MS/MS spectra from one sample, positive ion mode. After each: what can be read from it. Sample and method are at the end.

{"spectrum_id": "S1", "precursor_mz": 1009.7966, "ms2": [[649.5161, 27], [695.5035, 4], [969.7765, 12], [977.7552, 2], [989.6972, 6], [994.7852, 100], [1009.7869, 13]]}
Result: Composition C65H105N2O6+; not identified further. This ion alone may not settle the call. RT = 10.0 min

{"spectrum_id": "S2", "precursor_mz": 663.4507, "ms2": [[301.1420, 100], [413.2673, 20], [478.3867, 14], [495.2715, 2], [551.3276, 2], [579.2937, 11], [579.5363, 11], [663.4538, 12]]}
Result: Ion formula probably C42H64O4P+. A better scan would help confirm this. RT = 9.7 min

{"spectrum_id": "S3", "precursor_mz": 868.7342, "ms2": [[311.2443, 2], [495.4402, 7], [521.4511, 42], [523.4737, 43, "C33H63O4+"], [533.4506, 4], [535.4691, 17, "C32H64NaO4+"], [537.4909, 4, "C34H65O4+"], [547.4716, 9], [549.4849, 43, "C33H66NaO4+"], [551.5037, 5], [559.4752, 6, "C36H63O4+"], [561.4878, 27], [564.8040, 2], [573.4886, 15], [575.5009, 12], [577.5142, 5, "C35H70NaO4+"], [587.5070, 3], [595.4674, 2], [794.5494, 2], [794.7244, 87], [815.7082, 3], [832.5281, 4], [832.5803, 6], [832.7373, 100], [868.7328, 44, "C53H99NNaO6+ precursor"]]}
Result: Composition C53H99NNaO6+; not identified further. This ion alone may not settle the call. RT = 10.0 min

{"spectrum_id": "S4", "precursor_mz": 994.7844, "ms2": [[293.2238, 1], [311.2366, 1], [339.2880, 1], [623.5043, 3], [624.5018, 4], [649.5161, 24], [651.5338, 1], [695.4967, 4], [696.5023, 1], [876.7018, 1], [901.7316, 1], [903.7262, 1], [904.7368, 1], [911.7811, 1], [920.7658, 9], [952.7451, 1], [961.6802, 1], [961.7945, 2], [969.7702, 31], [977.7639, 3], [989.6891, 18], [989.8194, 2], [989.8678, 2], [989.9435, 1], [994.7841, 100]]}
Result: Ion formula probably C65H104NO6+. RT = 10.0 min

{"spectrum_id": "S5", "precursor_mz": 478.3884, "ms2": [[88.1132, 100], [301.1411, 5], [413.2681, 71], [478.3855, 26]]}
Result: Ion formula probably C29H52NO4+. A better scan would help confirm this. RT = 9.7 min

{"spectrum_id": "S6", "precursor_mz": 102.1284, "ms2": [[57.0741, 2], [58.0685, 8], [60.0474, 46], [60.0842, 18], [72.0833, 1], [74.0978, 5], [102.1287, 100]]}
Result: Ion formula probably C6H16N+. RT = 9.9 min

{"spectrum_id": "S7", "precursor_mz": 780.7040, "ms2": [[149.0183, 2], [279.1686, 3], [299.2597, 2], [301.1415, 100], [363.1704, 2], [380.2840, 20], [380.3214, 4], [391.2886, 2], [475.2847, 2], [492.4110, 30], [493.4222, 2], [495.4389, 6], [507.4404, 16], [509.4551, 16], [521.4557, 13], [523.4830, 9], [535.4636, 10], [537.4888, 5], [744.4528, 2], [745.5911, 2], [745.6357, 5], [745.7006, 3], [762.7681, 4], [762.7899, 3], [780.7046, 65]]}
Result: Ion formula probably C48H94NO6+. RT = 9.9 min

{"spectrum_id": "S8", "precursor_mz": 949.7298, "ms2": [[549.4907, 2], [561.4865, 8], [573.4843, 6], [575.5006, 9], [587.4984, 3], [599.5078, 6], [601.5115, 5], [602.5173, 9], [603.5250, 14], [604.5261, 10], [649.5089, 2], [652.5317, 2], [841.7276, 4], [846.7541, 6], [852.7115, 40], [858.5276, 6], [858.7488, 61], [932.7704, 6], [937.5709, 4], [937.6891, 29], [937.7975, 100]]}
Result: Ion formula probably C61H98NaO6+. This ion alone may not settle the call. RT = 10.1 min

{"spectrum_id": "S9", "precursor_mz": 760.5831, "ms2": [[184.0730, 18, "C5H15NO4P+"], [301.1415, 25, "C11H26O7P+"], [413.2664, 6, "C19H42O7P+"], [478.3904, 5, "C29H52NO4+"], [495.2696, 4], [551.3287, 3], [579.2933, 5], [579.5345, 100, "C37H71O4+"], [607.3914, 3], [663.4515, 10], [694.5394, 15, "C37H77NO8P+"], [760.5845, 67, "C42H83NO8P+ precursor"]]}
Result: Likely the lipid PC 34:1 (C42H82NO8P, [M+H]+). RT = 9.7 min

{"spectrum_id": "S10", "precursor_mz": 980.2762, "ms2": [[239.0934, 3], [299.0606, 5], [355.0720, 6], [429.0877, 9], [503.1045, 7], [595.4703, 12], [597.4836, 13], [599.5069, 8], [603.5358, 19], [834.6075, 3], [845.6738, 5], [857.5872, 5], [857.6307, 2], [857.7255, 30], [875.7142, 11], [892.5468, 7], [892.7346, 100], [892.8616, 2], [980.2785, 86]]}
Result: Likely siloxane background ion. A better scan would help confirm this. RT = 9.6 min

{"spectrum_id": "S11", "precursor_mz": 918.7537, "ms2": [[293.2275, 1], [311.2418, 2], [337.2741, 1], [573.4886, 24, "C37H65O4+"], [595.4696, 1], [597.4890, 10, "C39H65O4+"], [599.5043, 8, "C39H67O4+"], [621.4894, 5, "C41H65O4+"], [623.5051, 1, "C41H67O4+"], [645.4930, 1], [647.5032, 6, "C43H67O4+"], [859.7175, 1], [877.7252, 6, "C57H97O6+"], [894.7578, 26], [901.7286, 5, "C59H97O6+"], [915.8336, 1], [918.7565, 100, "C59H100NO6+ precursor"]]}
Result: Composition C59H100NO6+; not identified further. Class: Glycerolipids. RT = 9.8 min

{"spectrum_id": "S12", "precursor_mz": 892.7342, "ms2": [[521.4580, 2], [547.4731, 17, "C35H63O4+"], [792.7078, 7, "C49H94NO6+"], [797.6655, 100, "C51H89O6+"], [875.7172, 3], [892.7417, 62, "C57H98NO6+ precursor"]]}
Result: C57H98NO6+; most likely C57H94O6 as [M+NH4]+. No structure assigned. RT = 9.8 min

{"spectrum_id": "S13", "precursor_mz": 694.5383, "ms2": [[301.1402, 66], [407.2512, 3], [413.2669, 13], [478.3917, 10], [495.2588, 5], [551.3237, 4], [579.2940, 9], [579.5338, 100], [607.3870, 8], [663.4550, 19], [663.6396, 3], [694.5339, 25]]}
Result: Composition C37H77NO8P+; not identified further. RT = 9.7 min

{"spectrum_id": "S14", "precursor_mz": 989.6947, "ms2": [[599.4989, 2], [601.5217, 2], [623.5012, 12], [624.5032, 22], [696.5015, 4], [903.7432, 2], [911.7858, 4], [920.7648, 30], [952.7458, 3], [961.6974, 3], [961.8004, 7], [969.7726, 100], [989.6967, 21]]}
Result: Ion formula probably C63H98KO6+. This ion alone may not settle the call. Some main peaks are unassigned, so the spectrum may be mixed. RT = 10.0 min

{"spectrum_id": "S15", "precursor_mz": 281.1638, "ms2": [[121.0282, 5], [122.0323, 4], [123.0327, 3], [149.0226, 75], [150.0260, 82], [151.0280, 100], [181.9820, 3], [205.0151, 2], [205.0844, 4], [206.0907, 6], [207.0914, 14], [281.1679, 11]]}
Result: Ion formula probably C16H23O4+. The selected precursor is its M+2 isotope peak. RT = 9.7 min

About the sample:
Organism: Mus musculus
Sample metadata: time: 1 year old; genotype: wild type; material: retinal tissue
Study: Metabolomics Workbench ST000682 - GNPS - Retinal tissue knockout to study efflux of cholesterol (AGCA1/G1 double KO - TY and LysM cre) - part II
Keywords: Metabolomics Workbench, ST000682, MS analysis
